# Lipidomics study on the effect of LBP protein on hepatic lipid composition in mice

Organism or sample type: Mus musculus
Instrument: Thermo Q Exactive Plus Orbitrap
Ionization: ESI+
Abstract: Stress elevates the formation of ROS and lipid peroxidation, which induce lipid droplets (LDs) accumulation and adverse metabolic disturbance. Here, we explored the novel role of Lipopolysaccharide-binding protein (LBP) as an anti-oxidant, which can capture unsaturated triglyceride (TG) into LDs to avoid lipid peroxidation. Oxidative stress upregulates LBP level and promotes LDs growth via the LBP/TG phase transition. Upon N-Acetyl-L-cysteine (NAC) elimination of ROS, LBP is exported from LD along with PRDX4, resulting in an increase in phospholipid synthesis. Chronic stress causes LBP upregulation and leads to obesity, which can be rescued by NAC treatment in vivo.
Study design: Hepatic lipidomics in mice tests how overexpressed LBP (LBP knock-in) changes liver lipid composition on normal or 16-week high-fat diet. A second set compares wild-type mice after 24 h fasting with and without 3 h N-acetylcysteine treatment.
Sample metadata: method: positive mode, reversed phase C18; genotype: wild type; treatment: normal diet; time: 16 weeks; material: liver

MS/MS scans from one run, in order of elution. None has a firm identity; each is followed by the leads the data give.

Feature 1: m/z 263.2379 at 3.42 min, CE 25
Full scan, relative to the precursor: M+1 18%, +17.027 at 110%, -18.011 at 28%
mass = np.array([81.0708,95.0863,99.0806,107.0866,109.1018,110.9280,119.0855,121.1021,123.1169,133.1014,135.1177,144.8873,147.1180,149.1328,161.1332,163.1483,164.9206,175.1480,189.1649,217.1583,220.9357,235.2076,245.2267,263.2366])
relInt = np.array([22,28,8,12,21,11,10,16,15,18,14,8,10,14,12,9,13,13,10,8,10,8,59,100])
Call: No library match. No confident formula. Losses from the precursor: C2H4 to 235.2076. Low-mass fragments fit 147.1180 C11H15+, 135.1177 C10H15+, 121.1021 C9H13+, 109.1018 C8H13+, 107.0866 C8H11+, 95.0863 C7H11+, 81.0708 C6H9+.

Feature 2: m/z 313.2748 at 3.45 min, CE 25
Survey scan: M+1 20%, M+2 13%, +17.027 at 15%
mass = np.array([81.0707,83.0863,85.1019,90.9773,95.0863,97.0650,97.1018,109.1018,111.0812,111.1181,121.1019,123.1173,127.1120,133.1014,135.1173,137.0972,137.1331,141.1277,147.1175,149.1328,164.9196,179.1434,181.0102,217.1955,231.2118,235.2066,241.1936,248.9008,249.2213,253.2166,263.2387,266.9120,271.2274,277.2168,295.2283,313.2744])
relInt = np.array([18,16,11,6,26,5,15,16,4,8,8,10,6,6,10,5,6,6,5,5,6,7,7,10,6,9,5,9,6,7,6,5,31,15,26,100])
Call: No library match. No confident formula. Low-mass fragments fit 137.1331 C10H17+, 123.1173 C9H15+, 111.1181 C8H15+, 111.0812 C7H11O+, 109.1018 C8H13+, 97.1018 C7H13+, 95.0863 C7H11+, 85.1019 C6H13+, 83.0863 C6H11+, 81.0707 C6H9+.

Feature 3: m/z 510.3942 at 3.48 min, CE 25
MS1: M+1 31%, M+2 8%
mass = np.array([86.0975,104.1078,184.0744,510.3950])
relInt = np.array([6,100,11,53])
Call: Likely the lipid LPC O-18:0 (C26H56NO6P, [M+H]+).
Annotated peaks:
  86.0975 = C5H12N+
  104.1078 = C5H14NO+
  184.0744 = C5H15NO4P+
  510.3950 = C26H57NO6P+ precursor

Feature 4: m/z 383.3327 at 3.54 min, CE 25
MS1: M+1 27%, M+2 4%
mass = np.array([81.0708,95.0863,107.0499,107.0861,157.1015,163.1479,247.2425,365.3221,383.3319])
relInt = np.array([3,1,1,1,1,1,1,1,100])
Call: Tentatively 3,5-cholestadien-7-one, CC(C)CCCC(C)C1CCC2C3C(=O)C=C4C=CCCC4(C)C3CCC12C (C27H42O, [M+H]+).
Annotated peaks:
  81.0708 = C6H9+
  95.0863 = C7H11+
  107.0499 = C7H7O+
  107.0861 = C8H11+
  365.3221 = C27H41+
  383.3319 = C27H43O+ precursor
Chance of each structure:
  3,5-cholestadien-7-one, CC(C)CCCC(C)C1CCC2C3C(=O)C=C4C=CCCC4(C)C3CCC12C as [M+H]+, p=51%
  CC(C)CCCC(C)C1CCC2C3=CC=C4CC(=O)CCC4(C)C3CCC21C as [M+H]+, p=13%
  7-Oxocholesterol, CC(C)CCCC(C)C1CCC2C3C(=O)C=C4CC(O)CCC4(C)C3CCC12C as [M+H-H2O]+, p=4%
  CC(C)CCCC(C)C1CCC2C3C(C=O)=C4C=CCCC4(C)C3CCC12C as [M+H]+, p=4%
  not listed, p=28%

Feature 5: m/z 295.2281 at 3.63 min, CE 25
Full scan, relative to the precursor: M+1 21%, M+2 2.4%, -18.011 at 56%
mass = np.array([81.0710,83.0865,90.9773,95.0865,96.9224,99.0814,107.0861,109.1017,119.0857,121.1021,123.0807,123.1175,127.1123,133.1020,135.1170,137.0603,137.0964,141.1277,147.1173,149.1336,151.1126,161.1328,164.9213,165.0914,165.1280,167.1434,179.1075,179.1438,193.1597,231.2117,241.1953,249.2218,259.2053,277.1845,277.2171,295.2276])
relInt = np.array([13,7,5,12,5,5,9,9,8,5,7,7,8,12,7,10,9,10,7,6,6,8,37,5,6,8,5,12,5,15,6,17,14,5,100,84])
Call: Composition C18H31O3+; not identified further. This scan alone may not settle the call.

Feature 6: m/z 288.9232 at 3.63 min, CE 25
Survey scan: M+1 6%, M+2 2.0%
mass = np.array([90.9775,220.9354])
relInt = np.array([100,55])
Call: Likely inorganic or metal-containing ion.

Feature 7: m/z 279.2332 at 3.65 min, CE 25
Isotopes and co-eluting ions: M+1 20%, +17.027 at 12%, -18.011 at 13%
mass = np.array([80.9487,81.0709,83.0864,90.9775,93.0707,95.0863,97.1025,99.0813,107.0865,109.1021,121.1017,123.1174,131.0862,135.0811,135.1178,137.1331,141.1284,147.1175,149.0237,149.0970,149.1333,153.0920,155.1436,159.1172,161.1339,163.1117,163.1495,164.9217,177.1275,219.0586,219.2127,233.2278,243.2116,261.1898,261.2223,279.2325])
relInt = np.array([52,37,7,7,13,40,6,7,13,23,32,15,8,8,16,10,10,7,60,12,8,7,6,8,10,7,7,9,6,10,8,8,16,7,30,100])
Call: Composition C18H31O2+; not identified further. Likely class: Fatty Acyls.
Annotated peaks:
  81.0709 = C6H9+
  83.0864 = C6H11+
  93.0707 = C7H9+
  95.0863 = C7H11+
  97.1025 = C7H13+
  99.0813 = C6H11O+
  107.0865 = C8H11+
  109.1021 = C8H13+
  121.1017 = C9H13+
  123.1174 = C9H15+
  131.0862 = C10H11+
  135.0811 = C9H11O+
  135.1178 = C10H15+
  137.1331 = C10H17+
  141.1284 = C9H17O+
  147.1175 = C11H15+
  149.0970 = C10H13O+
  149.1333 = C11H17+
  153.0920 = C9H13O2+
  155.1436 = C10H19O+
  161.1339 = C12H17+
  163.1495 = C12H19+
  219.2127 = C16H27+
  233.2278 = C17H29+
  279.2325 = C18H31O2+ precursor

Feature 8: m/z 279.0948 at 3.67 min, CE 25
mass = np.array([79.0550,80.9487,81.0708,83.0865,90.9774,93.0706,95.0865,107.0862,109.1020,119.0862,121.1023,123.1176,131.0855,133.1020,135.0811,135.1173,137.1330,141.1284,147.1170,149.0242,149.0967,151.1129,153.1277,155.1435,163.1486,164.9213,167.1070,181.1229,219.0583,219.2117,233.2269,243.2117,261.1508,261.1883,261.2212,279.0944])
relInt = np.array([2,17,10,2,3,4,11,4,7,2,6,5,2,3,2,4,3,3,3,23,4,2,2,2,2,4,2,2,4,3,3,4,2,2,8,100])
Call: Ion formula probably C18H16OP+. The call may need more than this one scan. The spectrum may be mixed.

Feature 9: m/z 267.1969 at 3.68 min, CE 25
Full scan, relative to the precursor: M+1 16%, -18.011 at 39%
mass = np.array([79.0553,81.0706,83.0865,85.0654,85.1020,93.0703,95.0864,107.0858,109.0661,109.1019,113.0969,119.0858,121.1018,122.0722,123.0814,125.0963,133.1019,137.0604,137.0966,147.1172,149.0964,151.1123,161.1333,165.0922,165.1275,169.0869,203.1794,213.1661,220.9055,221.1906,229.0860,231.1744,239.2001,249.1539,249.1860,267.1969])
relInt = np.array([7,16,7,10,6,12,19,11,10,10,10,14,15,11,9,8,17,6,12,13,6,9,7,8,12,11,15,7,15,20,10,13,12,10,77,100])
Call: Composition C16H27O3+; not identified further.
Annotated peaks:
  79.0553 = C6H7+
  81.0706 = C6H9+
  83.0865 = C6H11+
  85.0654 = C5H9O+
  85.1020 = C6H13+
  93.0703 = C7H9+
  95.0864 = C7H11+
  107.0858 = C8H11+
  109.0661 = C7H9O+
  109.1019 = C8H13+
  113.0969 = C7H13O+
  119.0858 = C9H11+
  121.1018 = C9H13+
  123.0814 = C8H11O+
  125.0963 = C8H13O+
  133.1019 = C10H13+
  137.0604 = C8H9O2+
  137.0966 = C9H13O+
  147.1172 = C11H15+
  149.0964 = C10H13O+
  151.1123 = C10H15O+
  161.1333 = C12H17+
  165.0922 = C10H13O2+
  169.0869 = C9H13O3+
  213.1661 = C16H21+
  267.1969 = C16H27O3+ precursor

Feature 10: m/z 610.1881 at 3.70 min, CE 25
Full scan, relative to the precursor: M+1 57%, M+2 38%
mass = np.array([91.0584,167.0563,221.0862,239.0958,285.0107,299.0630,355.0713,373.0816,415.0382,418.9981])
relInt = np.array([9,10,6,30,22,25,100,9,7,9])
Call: Likely siloxane background ion.

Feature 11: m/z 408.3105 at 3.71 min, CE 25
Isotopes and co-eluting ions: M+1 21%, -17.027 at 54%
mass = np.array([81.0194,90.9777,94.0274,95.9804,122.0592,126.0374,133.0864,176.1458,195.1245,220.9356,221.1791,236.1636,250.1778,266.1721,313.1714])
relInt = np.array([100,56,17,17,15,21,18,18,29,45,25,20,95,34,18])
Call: Ion formula probably C22H43NNaO4+. This ion alone may not settle the call.

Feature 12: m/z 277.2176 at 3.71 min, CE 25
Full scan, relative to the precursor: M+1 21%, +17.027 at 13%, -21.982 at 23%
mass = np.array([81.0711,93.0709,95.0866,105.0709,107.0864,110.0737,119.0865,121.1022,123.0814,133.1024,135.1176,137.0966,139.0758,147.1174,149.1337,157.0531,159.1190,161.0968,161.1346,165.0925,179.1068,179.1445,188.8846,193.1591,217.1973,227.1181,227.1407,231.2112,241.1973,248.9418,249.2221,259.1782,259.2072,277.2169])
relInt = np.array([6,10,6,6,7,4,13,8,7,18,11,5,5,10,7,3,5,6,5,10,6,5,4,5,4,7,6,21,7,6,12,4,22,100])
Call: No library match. No confident formula. Losses from the precursor: H2O to 259.2072, 2 H2O to 241.1973, C2H4O2 to 217.1973. Low-mass fragments fit 149.1337 C11H17+, 135.1176 C10H15+, 133.1024 C10H13+, 123.0814 C8H11O+, 121.1022 C9H13+, 119.0865 C9H11+, 107.0864 C8H11+, 105.0709 C8H9+, 95.0866 C7H11+, 93.0709 C7H9+, 81.0711 C6H9+.

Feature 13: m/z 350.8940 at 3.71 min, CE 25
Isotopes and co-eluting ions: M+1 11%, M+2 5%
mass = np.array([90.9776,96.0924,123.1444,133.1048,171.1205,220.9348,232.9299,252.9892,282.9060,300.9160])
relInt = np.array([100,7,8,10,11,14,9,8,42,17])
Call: Likely inorganic or metal-containing ion.

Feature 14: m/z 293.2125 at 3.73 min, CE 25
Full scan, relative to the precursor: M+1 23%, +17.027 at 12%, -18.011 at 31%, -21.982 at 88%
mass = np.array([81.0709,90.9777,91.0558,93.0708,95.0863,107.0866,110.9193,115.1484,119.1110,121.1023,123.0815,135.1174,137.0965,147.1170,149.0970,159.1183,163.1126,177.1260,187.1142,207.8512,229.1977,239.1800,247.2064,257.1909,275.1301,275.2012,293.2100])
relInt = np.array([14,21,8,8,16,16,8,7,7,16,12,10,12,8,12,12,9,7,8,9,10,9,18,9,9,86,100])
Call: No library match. No confident formula. Losses from the precursor: CH2O2 + H2O to 229.1977. Low-mass fragments fit 159.1183 C12H15+, 149.0970 C10H13O+, 135.1174 C10H15+, 123.0815 C8H11O+, 121.1023 C9H13+, 107.0866 C8H11+, 95.0863 C7H11+, 93.0708 C7H9+, 81.0709 C6H9+.

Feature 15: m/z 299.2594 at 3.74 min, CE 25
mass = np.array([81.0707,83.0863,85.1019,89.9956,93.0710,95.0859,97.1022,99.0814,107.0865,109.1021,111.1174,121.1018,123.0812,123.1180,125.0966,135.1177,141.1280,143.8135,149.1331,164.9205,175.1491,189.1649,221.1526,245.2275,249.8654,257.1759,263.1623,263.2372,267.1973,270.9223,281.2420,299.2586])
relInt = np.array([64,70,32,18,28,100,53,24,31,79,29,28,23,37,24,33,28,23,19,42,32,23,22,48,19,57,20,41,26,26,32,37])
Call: Likely the lipid FA 18:1;O (C18H34O3, [M+H]+). The spectrum may be mixed.
Annotated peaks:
  81.0707 = C6H9+
  83.0863 = C6H11+
  85.1019 = C6H13+
  93.0710 = C7H9+
  95.0859 = C7H11+
  97.1022 = C7H13+
  99.0814 = C6H11O+
  107.0865 = C8H11+
  109.1021 = C8H13+
  111.1174 = C8H15+
  121.1018 = C9H13+
  123.0812 = C8H11O+
  123.1180 = C9H15+
  125.0966 = C8H13O+
  135.1177 = C10H15+
  141.1280 = C9H17O+
  149.1331 = C11H17+
  299.2586 = C18H35O3+ precursor

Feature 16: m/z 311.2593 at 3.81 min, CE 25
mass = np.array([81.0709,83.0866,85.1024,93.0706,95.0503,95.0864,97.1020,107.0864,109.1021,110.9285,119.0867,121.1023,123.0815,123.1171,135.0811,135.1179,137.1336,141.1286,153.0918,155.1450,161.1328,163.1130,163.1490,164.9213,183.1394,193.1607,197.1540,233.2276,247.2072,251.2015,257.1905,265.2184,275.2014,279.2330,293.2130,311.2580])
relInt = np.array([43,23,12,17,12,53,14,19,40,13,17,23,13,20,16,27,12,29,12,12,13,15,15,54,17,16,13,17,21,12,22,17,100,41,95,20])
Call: Composition C19H35O3+; not identified further. This ion alone may not settle the call. The spectrum may be mixed.
Annotated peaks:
  81.0709 = C6H9+
  83.0866 = C6H11+
  85.1024 = C6H13+
  93.0706 = C7H9+
  95.0503 = C6H7O+
  95.0864 = C7H11+
  97.1020 = C7H13+
  107.0864 = C8H11+
  109.1021 = C8H13+
  119.0867 = C9H11+
  121.1023 = C9H13+
  123.0815 = C8H11O+
  123.1171 = C9H15+
  135.0811 = C9H11O+
  135.1179 = C10H15+
  137.1336 = C10H17+
  141.1286 = C9H17O+
  153.0918 = C9H13O2+
  155.1450 = C10H19O+
  163.1130 = C11H15O+
  163.1490 = C12H19+
  183.1394 = C11H19O2+
  193.1607 = C13H21O+
  233.2276 = C17H29+
  247.2072 = C17H27O+
  265.2184 = C17H29O2+
  311.2580 = C19H35O3+ precursor
